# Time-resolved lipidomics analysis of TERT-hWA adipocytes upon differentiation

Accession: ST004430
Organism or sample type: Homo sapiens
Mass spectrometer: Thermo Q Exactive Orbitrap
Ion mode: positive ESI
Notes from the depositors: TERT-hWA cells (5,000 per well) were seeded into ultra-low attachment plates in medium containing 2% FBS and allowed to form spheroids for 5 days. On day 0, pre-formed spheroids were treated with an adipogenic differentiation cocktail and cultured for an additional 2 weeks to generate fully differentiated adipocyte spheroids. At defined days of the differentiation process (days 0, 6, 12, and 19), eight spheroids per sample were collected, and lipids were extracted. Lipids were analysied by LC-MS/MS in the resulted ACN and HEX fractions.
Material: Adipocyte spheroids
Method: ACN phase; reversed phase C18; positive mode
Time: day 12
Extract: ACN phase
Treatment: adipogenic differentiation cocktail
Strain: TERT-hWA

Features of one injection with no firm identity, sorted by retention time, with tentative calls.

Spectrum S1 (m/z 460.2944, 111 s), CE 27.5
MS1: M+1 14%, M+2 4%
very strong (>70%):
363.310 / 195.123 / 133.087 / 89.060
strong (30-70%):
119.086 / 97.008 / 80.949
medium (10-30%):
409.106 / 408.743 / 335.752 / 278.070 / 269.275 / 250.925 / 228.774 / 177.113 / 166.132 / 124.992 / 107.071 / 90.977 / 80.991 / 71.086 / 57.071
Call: Peaks explained: 195.123 C8H19O5+, 133.087 C6H13O3+, 119.086 C9H11+, 89.060 C4H9O2+. Best ion formula, uncertain: C20H46NO8S+.
Candidates for C20H42O8S [M+NH4]+, with the chance of each: CCCCCCCCCCCCOCCOCCOCCOCCOS(=O)(=O)O, p=0.44; something else, p=0.56

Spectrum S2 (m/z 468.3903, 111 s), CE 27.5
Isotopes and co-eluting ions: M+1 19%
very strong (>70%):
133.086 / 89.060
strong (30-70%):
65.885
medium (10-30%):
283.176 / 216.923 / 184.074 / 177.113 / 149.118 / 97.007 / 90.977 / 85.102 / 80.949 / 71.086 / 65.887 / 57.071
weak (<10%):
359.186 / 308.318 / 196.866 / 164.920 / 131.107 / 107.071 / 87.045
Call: Assigned ions: 283.176 C12H27O7+, 149.118 C7H17O3+, 87.045 C4H7O2+, 85.102 C6H13+, 71.086 C5H11+, 57.071 C4H9+. Likely formula C24H50O7 ([M+NH4]+, ion C24H54NO7+). Class: Organooxygen compounds.
Candidates for C24H50O7 [M+NH4]+, with the chance of each: Hexaethylene glycol monododecyl ether, CCCCCCCCCCCCOCCOCCOCCOCCOCCOCCO, p=0.18; something else, p=0.82

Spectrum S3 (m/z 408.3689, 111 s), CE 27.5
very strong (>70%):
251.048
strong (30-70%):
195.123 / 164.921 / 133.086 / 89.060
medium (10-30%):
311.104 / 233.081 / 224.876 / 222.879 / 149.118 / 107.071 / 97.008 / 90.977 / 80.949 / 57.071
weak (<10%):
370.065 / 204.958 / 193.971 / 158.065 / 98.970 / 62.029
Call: Best ion formula, uncertain: C22H50NO5+. This spectrum alone may not be enough to confirm it. Much of the strong signal is not assigned to this ion. The spectrum may be mixed.

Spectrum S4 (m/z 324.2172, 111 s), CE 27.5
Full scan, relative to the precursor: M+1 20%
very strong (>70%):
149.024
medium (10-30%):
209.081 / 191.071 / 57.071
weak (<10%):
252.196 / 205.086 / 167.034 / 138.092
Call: Likely formula C18H26O4 ([M+NH4]+, ion C18H30NO4+).
Candidates for C18H26O4 [M+NH4]+, with the chance of each: 2-O-heptyl 1-O-propyl benzene-1,2-dicarboxylate, CCCCCCCOC(=O)c1ccccc1C(=O)OCCC, p=0.16; CCCOC(=O)c1ccccc1C(=O)OC(C(C)C)C(C)C, p=0.06; 4-O-heptyl 1-O-propyl benzene-1,4-dicarboxylate, CCCCCCCOC(=O)c1ccc(C(=O)OCCC)cc1, p=0.05; 3-O-heptyl 1-O-propyl benzene-1,3-dicarboxylate, CCCCCCCOC(=O)c1cccc(C(=O)OCCC)c1, p=0.03; something else, p=0.70

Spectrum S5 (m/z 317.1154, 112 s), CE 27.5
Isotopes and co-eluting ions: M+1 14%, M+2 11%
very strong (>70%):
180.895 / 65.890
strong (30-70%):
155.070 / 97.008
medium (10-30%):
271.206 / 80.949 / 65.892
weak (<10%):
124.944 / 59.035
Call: The ion is C16H22KO4+. Another ion of the same compound would help confirm this. Much of the strong signal is not assigned to this ion.

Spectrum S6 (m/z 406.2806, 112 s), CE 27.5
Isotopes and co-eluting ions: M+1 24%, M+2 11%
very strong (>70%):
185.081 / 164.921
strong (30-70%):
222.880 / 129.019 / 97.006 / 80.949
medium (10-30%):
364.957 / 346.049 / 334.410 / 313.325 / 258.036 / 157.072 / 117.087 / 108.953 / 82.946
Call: Peaks explained: 185.081 C9H13O4+, 129.019 C5H5O4+. Best ion formula, uncertain: C20H40NO7+. Much of the strong signal is not assigned to this ion.

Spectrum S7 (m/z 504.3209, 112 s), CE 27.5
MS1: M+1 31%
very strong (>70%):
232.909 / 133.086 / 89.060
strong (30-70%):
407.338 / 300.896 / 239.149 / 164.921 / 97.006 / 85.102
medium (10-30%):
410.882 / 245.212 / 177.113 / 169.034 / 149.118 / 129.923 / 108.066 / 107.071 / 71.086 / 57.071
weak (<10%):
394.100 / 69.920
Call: Fragments: 407.338 C22H47O6+, 239.149 C10H23O6+, 149.118 C7H17O3+, 133.086 C6H13O3+, 89.060 C4H9O2+, 85.102 C6H13+. Tentatively C12-alkyl-5-ethoxy-sulfate, CCCCCCCCCCCCOCCOCCOCCOCCOCCOS(=O)(=O)O or a related isomer (C22H46O9S, [M+NH4]+).
Candidates for C22H46O9S [M+NH4]+, with the chance of each: C12-alkyl-5-ethoxy-sulfate, CCCCCCCCCCCCOCCOCCOCCOCCOCCOS(=O)(=O)O, p=0.52; something else, p=0.48

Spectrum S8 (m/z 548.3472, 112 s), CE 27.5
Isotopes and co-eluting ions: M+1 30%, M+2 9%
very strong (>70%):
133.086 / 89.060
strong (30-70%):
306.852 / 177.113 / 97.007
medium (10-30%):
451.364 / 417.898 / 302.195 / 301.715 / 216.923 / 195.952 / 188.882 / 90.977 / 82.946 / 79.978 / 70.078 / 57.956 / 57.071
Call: Tentatively CCCCCCCCCCCCOCCOCCOCCOCCOCCOCCOS(=O)(=O)O or a related isomer (C24H50O10S, [M+NH4]+). A better scan would help confirm this.
Candidates for C24H50O10S [M+NH4]+, with the chance of each: CCCCCCCCCCCCOCCOCCOCCOCCOCCOCCOS(=O)(=O)O, p=0.59; something else, p=0.41

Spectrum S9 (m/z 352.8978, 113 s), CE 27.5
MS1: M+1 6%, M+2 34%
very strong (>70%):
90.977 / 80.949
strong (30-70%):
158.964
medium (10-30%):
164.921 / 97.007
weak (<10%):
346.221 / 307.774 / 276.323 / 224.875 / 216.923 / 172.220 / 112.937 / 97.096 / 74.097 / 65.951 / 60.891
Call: Likely inorganic or metal-containing ion.

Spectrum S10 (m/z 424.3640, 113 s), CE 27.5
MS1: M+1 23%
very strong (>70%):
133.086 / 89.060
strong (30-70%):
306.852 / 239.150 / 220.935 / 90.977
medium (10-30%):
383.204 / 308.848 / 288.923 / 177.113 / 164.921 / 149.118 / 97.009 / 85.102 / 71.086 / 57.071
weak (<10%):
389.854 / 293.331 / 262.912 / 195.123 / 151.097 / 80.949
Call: Peaks explained: 239.150 C10H23O6+, 195.123 C8H19O5+, 149.118 C7H17O3+, 85.102 C6H13+, 71.086 C5H11+, 57.071 C4H9+. Tentatively Laureth-5, CCCCCCCCCCCCOCCOCCOCCOCCOCCO or a related isomer (C22H46O6, [M+NH4]+). Class: Organooxygen compounds.
Candidates for C22H46O6 [M+NH4]+, with the chance of each: Laureth-5, CCCCCCCCCCCCOCCOCCOCCOCCOCCO, p=0.58; CCCCCCCCCCC(C)OCCOCCOCCOCCOCCO, p=0.11; something else, p=0.31

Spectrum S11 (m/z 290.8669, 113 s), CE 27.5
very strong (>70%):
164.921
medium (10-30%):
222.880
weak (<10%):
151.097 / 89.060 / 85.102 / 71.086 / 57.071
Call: Likely inorganic or metal-containing ion. The spectrum may be mixed.

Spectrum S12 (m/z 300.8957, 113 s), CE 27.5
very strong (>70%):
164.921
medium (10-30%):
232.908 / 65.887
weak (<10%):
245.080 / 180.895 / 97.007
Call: Likely inorganic or metal-containing ion. The spectrum may be mixed.

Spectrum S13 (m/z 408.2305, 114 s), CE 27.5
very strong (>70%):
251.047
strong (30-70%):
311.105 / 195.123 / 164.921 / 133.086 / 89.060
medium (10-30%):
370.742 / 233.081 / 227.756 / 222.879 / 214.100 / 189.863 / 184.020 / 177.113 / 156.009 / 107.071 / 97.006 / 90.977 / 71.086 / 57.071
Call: Low-mass fragments fit 133.086 C6H13O3+, 107.071 C4H11O3+, 89.060 C4H9O2+. No formula scored well. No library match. The spectrum may be mixed.

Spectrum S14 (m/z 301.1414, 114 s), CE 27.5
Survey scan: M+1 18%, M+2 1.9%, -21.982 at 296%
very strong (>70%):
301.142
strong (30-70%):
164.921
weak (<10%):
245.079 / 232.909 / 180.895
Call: The ion is C16H22NaO4+. Another ion of the same compound would help confirm this.

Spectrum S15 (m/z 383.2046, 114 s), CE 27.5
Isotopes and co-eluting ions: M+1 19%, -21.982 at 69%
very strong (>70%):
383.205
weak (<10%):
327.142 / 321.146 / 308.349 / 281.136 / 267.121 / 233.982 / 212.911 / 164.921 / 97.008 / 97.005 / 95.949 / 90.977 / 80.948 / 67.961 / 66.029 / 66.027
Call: Precursor loses C4H8 to 327.142. Assigned ions: 327.142 C14H24NaO7+, 267.121 C12H20NaO5+. Tentatively Tributyl citrate, CCCCOC(=O)CC(O)(CC(=O)OCCCC)C(=O)OCCCC or a related isomer (C18H32O7, [M+Na]+).
